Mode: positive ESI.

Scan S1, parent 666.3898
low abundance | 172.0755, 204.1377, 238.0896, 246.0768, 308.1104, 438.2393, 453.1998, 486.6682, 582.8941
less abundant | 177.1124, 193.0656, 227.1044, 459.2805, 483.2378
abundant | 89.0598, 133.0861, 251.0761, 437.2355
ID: Small ions: 89.0598 C4H9O2+. Formula: undetermined. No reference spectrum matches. tR 2.6 min.

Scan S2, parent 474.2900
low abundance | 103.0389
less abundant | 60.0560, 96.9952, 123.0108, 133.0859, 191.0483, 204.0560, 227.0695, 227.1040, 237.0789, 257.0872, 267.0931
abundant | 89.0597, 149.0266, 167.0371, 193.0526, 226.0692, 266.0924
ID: Ion formula C20H44NO11+; adduct and structure open. A better scan would help confirm this. tR 2.6 min.
Peaks:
89.0597 C4H9O2+
103.0389 C4H7O3+
257.0872 C8H17O9+

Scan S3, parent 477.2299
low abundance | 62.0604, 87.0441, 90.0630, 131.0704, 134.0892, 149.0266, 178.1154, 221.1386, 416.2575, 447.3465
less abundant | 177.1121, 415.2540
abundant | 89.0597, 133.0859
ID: Best ion formula, uncertain: C21H34N4NaO7+. Another ion of the same compound would help confirm this. tR 2.6 min.
Peaks:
87.0441 C4H7O2+
89.0597 C4H9O2+
177.1121 C8H17O4+

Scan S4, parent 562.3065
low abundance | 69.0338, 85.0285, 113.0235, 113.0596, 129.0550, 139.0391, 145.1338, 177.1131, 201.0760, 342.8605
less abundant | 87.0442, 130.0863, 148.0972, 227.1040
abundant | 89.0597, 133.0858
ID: Small ions: 148.0972 C6H14NO3+, 145.1338 C7H17N2O+, 139.0391 C7H7O3+, 130.0863 C6H12NO2+, 129.0550 C6H9O3+, 113.0596 C6H9O2+, 89.0597 C4H9O2+, 87.0442 C4H7O2+, 85.0285 C4H5O2+, 69.0338 C4H5O+. Formula: undetermined. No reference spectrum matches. tR 2.6 min.

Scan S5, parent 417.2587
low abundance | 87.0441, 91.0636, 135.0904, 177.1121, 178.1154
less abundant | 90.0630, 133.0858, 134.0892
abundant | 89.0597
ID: Small ions: 89.0597 C4H9O2+, 87.0441 C4H7O2+. Tentative formulas, best first: C20H37N2O7+ 0.16. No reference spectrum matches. tR 2.6 min.

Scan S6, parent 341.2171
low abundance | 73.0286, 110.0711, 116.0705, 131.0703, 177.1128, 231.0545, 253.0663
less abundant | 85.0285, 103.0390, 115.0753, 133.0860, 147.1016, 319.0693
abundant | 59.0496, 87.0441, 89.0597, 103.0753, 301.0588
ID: [M+H]+ of C15H32O8; best candidate, uncertain: COCCOCCOCCOCCOCCOCCOCCO. Likely class: Organooxygen compounds. tR 2.7 min.
Chance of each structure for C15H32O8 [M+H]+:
0.57 COCCOCCOCCOCCOCCOCCOCCO
0.43 something else
Peaks:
59.0496 C3H7O+
73.0286 C3H5O2+
85.0285 C4H5O2+
87.0441 C4H7O2+
89.0597 C4H9O2+
103.0390 C4H7O3+
103.0753 C5H11O2+
115.0753 C6H11O2+
131.0703 C6H11O3+
147.1016 C7H15O3+
177.1128 C8H17O4+

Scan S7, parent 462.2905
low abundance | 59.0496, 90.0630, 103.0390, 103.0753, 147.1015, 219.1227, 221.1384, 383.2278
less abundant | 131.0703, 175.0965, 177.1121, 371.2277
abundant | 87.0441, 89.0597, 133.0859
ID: [M+NH4]+ of C19H40O11; a weak lead is OCCOCCOCCOCCOCCOCCOCCOCCOCCOCO or something close to it. tR 2.7 min.
Peaks:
59.0496 C3H7O+
87.0441 C4H7O2+
89.0597 C4H9O2+
103.0390 C4H7O3+
103.0753 C5H11O2+
131.0703 C6H11O3+
175.0965 C8H15O4+
177.1121 C8H17O4+
371.2277 C16H35O9+

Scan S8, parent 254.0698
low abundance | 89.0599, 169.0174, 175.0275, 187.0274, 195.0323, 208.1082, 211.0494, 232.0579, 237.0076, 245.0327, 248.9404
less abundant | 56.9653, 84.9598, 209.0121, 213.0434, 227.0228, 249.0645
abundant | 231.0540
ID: Reads as metal adduct ion. tR 2.7 min.

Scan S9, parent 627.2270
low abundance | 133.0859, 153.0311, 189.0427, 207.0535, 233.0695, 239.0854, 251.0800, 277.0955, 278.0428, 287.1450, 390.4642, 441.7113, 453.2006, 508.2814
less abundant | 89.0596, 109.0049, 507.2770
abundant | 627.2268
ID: Small ions: 89.0596 C4H9O2+. Formula: undetermined. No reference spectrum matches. tR 2.7 min.

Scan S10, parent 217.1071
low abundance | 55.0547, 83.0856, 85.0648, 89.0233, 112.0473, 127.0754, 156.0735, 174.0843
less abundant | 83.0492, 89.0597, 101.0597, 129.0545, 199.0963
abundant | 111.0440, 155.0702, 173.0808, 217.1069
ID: [M+H]+ of C10H16O5; best candidate, uncertain: Lactone G (AA-DEG), O=C1CCCCC(=O)OCCOCCO1. tR 2.7 min.
Chance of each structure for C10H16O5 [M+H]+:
0.63 Lactone G (AA-DEG), O=C1CCCCC(=O)OCCOCCO1
0.37 something else
Peaks:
55.0547 C4H7+
83.0492 C5H7O+
89.0597 C4H9O2+
101.0597 C5H9O2+
111.0440 C6H7O2+
127.0754 C7H11O2+
129.0545 C6H9O3+
155.0702 C8H11O3+
173.0808 C8H13O4+
199.0963 C10H15O4+
217.1069 C10H17O5+ precursor

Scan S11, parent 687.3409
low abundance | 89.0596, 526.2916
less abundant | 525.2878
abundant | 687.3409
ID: Likely formula C28H56O17 ([M+Na]+, ion C28H56NaO17+). tR 2.7 min.
Chance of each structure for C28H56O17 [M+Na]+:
0.18 OCCOCCOCCOCCOCCOCCOCCOCCOCCOCCOCCOC1OC(CO)C(O)C(O)C1O (in silico)
0.82 something else
Peaks:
525.2878 C22H46NaO12+
687.3409 C28H56NaO17+ precursor

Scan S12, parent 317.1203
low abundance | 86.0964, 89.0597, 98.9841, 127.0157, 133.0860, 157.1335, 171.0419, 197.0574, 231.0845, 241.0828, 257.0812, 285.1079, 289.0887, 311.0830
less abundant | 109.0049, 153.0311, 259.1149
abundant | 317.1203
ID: Best ion formula, uncertain: C12H22NaO8+. tR 2.7 min.
Peaks:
89.0597 C4H9O2+
231.0845 C8H16NaO6+
259.1149 C10H20NaO6+
289.0887 C10H18NaO8+
317.1203 C12H22NaO8+ precursor

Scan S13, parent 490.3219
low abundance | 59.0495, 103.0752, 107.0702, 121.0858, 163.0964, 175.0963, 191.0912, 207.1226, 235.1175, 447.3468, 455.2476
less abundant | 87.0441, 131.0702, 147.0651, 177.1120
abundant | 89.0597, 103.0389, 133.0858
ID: [M+NH4]+ of C21H44O11; best candidate, uncertain: COCCOCCOCCOCCOCCOCCOCCOCCOCCOCCO. tR 2.7 min.
Chance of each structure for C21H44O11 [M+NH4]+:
0.53 COCCOCCOCCOCCOCCOCCOCCOCCOCCOCCO
0.47 something else
Peaks:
59.0495 C3H7O+
87.0441 C4H7O2+
89.0597 C4H9O2+
103.0389 C4H7O3+
103.0752 C5H11O2+
121.0858 C5H13O3+
131.0702 C6H11O3+
147.0651 C6H11O4+
175.0963 C8H15O4+
177.1120 C8H17O4+
191.0912 C8H15O5+

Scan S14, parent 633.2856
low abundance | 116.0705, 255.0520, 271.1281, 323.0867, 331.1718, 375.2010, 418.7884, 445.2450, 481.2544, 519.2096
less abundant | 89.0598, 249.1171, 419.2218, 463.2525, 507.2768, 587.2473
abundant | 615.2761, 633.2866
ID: Losses from the precursor: H2O to 615.2761. Tentative formulas, best first: C28H45N2O14+ 0.78. Under C28H45N2O14+: assigned ions: 615.2761 C28H43N2O13+, 587.2473 C26H39N2O13+, 481.2544 C24H37N2O8+, 463.2525 C22H39O10+, 445.2450 C22H37O9+, 375.2010 C18H31O8+, 331.1718 C11H27N2O9+, 271.1281 C12H19N2O5+, 116.0705 C5H10NO2+, 89.0598 C4H9O2+. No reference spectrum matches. tR 2.7 min.

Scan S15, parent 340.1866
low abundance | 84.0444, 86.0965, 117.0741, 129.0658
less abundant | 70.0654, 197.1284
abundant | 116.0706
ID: [M+H]+ of C16H25N3O5; a weak lead is CCC(C)C(NC(=O)C1CCC(=O)N1)C(=O)N1CCCC1C(=O)O or something close to it. tR 2.7 min.
Chance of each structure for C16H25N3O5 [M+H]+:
0.60 CCC(C)C(NC(=O)C1CCC(=O)N1)C(=O)N1CCCC1C(=O)O
0.11 CC(C)CC(NC(=O)C1CCC(=O)N1)C(=O)N1CCCC1C(=O)O
0.29 something else
Peaks:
70.0654 C4H8N+
86.0965 C5H12N+
116.0706 C5H10NO2+
129.0658 C5H9N2O2+
197.1284 C10H17N2O2+

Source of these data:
Sample origin: Homo sapiens
Mass spectrometer: Q Exactive
Study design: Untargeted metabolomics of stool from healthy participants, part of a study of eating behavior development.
Material: stool
Extract: ethanol-water (9:1)
Method: C18 RP-UHPLC, Q Exactive, positive mode
Clinical group: healthy
Data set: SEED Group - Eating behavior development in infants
